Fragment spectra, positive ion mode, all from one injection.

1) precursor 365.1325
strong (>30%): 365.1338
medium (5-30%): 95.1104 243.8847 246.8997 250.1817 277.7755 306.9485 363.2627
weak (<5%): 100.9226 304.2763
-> Best ion formula, uncertain: C20H22NaO5+. Another ion of the same compound would help confirm this. tR 0.8 min.

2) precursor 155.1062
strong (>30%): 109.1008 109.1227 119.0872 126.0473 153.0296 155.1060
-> Best ion formula, uncertain: C9H15O2+. tR 4.3 min.

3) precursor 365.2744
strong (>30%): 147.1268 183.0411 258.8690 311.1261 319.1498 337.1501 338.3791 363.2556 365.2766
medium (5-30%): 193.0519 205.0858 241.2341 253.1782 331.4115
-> Best ion formula, uncertain: C19H38N2NaO3+. Another ion of the same compound would help confirm this. tR 5.1 min.

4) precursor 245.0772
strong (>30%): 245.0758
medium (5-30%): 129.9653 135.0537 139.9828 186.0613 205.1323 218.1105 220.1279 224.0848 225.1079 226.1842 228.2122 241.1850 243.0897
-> Best ion formula, uncertain: C12H14NaO4+. Another ion of the same compound would help confirm this. Much of the strong signal is not assigned to this ion. tR 5.2 min.

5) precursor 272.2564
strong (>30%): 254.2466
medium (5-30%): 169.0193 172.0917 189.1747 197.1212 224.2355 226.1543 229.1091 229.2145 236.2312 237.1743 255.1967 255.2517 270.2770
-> Best ion formula, uncertain: C16H34NO2+. This scan alone may not settle the call. Much of the strong signal is not assigned to this ion. tR 5.3 min.

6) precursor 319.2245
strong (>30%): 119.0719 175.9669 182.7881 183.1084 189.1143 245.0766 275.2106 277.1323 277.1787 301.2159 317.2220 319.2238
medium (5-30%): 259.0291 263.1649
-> Best ion formula, uncertain: C18H32NaO3+. Another ion of the same compound would help confirm this. Much of the strong signal is not assigned to this ion. tR 6.3 min.

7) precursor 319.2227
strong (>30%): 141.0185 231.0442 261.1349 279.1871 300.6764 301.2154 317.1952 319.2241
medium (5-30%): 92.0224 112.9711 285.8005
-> Best ion formula, uncertain: C18H32NaO3+. Another ion of the same compound would help confirm this. Much of the strong signal is not assigned to this ion. tR 6.4 min.

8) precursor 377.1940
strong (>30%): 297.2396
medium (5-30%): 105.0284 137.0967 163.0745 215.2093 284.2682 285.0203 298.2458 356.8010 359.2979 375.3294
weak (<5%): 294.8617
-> [M+Na]+ of C16H34O6S; a weak lead is 2-(2-dodecoxyethoxy)ethyl hydrogen sulfate, CCCCCCCCCCCCOCCOCCOS(=O)(=O)O or something close to it. tR 6.5 min.
Peaks: 297.2396 = C16H34NaO3+ (loss of SO3) | 137.0967 = C9H13O+

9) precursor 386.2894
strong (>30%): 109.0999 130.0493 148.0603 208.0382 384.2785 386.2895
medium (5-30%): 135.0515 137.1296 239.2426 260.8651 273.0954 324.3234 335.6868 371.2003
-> Best ion formula, uncertain: C21H40NO5+. tR 6.9 min.

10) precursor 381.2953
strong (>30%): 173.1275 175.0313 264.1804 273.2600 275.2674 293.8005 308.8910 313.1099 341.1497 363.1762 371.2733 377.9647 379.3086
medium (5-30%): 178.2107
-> Best ion formula, uncertain: C21H42NaO4+. Another ion of the same compound would help confirm this. tR 8.3 min.

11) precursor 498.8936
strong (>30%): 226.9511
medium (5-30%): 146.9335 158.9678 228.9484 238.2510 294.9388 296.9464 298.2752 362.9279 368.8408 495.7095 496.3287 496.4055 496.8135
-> Likely inorganic or metal-containing ion. tR 9.6 min.

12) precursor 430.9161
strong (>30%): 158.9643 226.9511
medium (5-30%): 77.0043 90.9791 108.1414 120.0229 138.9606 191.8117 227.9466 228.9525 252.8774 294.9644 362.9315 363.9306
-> Likely inorganic or metal-containing ion. tR 9.9 min.

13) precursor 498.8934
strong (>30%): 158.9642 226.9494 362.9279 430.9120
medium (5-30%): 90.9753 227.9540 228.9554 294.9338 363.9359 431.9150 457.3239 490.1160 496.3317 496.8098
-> Likely inorganic or metal-containing ion. tR 9.9 min.

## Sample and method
Source: Homo sapiens
Mass spectrometer: maXis
This injection: extract: ethanol-water (1:1); clinical group: healthy; method: electrospray ionization (positive), C18 reverse phase, maXis Impact; material: skin swab
Dataset: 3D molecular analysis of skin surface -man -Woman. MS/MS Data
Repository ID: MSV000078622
